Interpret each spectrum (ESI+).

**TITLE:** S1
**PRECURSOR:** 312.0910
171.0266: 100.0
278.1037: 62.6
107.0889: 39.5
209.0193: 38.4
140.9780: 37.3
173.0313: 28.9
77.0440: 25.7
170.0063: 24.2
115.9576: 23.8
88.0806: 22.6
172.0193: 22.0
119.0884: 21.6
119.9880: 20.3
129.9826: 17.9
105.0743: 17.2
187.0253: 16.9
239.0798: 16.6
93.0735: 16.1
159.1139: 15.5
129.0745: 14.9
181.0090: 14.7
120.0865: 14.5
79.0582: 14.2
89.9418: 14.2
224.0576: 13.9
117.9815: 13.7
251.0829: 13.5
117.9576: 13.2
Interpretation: Neutral losses: H2S to 278.1037. Formula: undetermined. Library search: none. Retention time: 849 s.

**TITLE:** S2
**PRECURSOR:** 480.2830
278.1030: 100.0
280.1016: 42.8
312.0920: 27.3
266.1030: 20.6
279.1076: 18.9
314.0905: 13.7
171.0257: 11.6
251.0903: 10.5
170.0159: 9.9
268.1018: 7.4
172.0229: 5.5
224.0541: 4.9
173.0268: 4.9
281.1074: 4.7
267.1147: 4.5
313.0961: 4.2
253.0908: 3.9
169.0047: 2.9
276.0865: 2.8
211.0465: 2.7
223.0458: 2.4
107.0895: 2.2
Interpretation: Candidate ion formulas, none certain: C26H42NO5S+, score 0.12. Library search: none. Retention time: 843 s.

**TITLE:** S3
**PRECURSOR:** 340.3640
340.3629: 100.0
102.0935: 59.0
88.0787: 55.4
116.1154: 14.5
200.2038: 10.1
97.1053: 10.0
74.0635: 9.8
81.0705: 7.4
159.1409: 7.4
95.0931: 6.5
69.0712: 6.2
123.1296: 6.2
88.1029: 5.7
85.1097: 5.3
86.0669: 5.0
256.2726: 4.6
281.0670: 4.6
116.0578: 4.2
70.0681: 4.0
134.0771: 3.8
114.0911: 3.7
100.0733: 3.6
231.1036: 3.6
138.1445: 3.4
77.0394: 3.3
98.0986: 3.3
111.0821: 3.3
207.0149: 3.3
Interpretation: Small ions: 81.0705 C6H9+, 77.0394 C6H5+. Formula: undetermined. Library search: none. Retention time: 880 s.

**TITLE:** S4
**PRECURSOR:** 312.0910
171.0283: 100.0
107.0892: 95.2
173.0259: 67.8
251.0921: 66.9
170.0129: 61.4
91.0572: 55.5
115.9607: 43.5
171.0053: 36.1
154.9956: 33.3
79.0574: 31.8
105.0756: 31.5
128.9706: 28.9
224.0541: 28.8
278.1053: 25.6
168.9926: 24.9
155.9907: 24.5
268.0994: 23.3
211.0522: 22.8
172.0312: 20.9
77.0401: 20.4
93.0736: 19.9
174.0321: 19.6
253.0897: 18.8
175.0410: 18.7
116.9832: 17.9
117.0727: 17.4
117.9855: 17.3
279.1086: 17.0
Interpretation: Neutral losses: CO2 to 268.0994. Formula: undetermined. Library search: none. Retention time: 846 s.

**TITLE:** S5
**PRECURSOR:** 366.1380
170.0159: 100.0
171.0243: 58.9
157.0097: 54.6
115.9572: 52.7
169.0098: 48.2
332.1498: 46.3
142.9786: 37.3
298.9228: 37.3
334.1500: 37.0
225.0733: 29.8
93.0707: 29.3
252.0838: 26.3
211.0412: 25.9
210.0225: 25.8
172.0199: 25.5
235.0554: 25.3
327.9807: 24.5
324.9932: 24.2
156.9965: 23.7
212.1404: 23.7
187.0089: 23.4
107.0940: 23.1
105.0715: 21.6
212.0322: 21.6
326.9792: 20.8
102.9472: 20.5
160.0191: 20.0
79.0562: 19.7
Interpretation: Neutral losses: H2S to 332.1498. Small ions: 93.0707 C7H9+. Formula: undetermined. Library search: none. Retention time: 920 s.

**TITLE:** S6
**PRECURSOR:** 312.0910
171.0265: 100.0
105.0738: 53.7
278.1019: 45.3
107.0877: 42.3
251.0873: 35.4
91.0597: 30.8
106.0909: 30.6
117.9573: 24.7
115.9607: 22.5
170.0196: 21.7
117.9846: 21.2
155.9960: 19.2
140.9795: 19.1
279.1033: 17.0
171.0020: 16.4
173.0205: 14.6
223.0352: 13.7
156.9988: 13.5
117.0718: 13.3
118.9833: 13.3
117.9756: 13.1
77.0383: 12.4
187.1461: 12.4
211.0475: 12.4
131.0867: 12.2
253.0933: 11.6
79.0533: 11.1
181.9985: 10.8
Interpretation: Neutral losses: H2S to 278.1019. Small ions: 131.0867 C10H11+. Formula: undetermined. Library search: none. Retention time: 848 s.

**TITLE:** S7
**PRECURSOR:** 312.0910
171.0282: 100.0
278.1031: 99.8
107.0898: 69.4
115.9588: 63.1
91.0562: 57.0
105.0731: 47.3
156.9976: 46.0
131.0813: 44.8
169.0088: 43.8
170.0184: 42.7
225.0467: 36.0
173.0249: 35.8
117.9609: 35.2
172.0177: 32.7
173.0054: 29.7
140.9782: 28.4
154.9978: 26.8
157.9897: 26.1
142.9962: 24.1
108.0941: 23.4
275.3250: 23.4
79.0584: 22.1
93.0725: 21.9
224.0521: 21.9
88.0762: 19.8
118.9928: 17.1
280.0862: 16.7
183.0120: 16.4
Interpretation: Neutral losses: H2S to 278.1031. Small ions: 88.0762 C4H10NO+. Formula: undetermined. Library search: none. Retention time: 850 s.

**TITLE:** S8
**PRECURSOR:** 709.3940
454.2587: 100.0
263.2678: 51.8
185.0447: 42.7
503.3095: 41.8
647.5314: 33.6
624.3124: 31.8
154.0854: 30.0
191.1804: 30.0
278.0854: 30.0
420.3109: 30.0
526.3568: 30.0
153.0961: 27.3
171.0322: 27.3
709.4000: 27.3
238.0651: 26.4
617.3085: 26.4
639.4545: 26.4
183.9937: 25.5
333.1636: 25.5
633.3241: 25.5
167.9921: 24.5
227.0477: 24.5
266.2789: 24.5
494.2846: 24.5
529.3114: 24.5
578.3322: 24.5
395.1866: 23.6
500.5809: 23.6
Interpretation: Formula: undetermined. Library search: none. Retention time: 951 s.

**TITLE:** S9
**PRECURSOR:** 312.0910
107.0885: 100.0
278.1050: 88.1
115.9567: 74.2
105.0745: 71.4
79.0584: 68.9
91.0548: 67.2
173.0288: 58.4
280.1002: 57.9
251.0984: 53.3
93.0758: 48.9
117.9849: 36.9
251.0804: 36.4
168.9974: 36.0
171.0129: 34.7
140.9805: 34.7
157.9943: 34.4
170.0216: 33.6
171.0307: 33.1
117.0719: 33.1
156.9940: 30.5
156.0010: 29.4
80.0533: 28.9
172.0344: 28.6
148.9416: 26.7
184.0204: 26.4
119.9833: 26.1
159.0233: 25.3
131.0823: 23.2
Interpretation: Small ions: 131.0823 C5H11N2O2+, 91.0548 C7H7+. Commonly read as 91.0548 (benzyl or tropylium), though other structures fit. Formula: undetermined. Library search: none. Retention time: 842 s.

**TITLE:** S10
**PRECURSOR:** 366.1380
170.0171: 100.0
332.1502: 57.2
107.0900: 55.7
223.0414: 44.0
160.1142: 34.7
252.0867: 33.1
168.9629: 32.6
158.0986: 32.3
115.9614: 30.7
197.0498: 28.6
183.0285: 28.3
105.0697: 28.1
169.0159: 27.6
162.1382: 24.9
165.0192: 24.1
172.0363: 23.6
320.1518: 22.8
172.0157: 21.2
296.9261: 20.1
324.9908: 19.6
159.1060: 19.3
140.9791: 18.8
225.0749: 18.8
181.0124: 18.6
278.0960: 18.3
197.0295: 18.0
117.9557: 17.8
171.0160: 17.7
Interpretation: Neutral losses: H2S to 332.1502. Formula: undetermined. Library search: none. Retention time: 922 s.

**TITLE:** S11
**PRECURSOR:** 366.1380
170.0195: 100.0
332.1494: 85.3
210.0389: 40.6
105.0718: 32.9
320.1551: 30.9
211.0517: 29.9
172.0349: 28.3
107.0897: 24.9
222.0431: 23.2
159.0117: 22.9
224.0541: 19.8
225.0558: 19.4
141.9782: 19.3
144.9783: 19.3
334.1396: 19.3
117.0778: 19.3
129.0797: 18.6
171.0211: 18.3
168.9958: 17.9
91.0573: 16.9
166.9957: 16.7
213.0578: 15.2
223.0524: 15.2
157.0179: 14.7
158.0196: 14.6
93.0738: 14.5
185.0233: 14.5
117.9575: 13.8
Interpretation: Neutral losses: H2S to 332.1494. Formula: undetermined. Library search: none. Retention time: 917 s.

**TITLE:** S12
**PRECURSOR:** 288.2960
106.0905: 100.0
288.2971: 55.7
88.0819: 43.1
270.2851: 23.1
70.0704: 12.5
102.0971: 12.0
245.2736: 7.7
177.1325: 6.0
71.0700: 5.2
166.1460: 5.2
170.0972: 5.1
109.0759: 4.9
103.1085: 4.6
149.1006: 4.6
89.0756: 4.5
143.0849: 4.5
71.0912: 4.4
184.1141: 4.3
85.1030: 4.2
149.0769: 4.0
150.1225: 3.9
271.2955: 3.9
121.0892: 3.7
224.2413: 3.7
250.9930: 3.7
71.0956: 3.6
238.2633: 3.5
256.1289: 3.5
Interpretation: Neutral losses: H2O to 270.2851. Formula: undetermined. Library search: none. Retention time: 918 s.

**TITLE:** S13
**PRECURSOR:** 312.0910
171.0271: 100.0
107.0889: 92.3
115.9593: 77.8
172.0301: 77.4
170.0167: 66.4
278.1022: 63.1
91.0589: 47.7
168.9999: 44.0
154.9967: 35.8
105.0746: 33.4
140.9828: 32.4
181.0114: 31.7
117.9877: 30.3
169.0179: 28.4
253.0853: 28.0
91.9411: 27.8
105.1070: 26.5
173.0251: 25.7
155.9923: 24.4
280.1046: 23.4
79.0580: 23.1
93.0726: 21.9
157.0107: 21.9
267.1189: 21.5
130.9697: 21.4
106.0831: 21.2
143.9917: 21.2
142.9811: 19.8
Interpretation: Neutral losses: H2S to 278.1022. Formula: undetermined. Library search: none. Retention time: 845 s.

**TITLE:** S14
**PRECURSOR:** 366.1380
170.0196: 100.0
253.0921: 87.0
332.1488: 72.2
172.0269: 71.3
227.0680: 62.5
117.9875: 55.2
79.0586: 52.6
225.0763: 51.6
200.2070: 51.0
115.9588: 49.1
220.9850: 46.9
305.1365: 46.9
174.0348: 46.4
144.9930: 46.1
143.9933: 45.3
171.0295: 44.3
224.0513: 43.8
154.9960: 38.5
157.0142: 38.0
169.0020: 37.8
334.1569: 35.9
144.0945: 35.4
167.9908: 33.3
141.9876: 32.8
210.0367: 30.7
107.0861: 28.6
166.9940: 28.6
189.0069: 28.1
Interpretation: Neutral losses: H2S to 332.1488. Small ions: 107.0861 C8H11+. Formula: undetermined. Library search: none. Retention time: 924 s.

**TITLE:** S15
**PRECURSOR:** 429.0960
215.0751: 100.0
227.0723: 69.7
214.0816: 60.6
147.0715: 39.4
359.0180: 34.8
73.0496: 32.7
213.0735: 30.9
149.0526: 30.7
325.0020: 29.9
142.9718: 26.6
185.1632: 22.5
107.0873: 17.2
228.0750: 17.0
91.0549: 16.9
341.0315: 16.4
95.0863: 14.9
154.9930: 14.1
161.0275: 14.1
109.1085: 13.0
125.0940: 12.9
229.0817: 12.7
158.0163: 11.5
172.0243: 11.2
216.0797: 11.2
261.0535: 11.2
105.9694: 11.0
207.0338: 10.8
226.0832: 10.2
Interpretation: Small ions: 95.0863 C7H11+, 91.0549 C7H7+. Commonly read as 91.0549 (benzyl or tropylium), though other structures fit. Formula: undetermined. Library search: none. Retention time: 972 s.

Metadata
Sample origin: Bacillus velezensis and Rhizoctonia solani
Mass spectrometer: Xevo G2 Q-Tof
Preparation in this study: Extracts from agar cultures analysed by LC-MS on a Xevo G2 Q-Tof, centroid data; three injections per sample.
Study design: Bacillus velezensis was grown alone and in co-culture with the pathogens Burkholderia glumae, Gaeumannomyces graminis and Rhizoctonia solani on LB or PDA. Extracts from monocultures, co-culture zones and interaction zones were compared with medium blanks to study metabolites produced during antagonism.
Treatment: co-culture with R. solani
Setting: co-culture zone, B. velezensis side
Study: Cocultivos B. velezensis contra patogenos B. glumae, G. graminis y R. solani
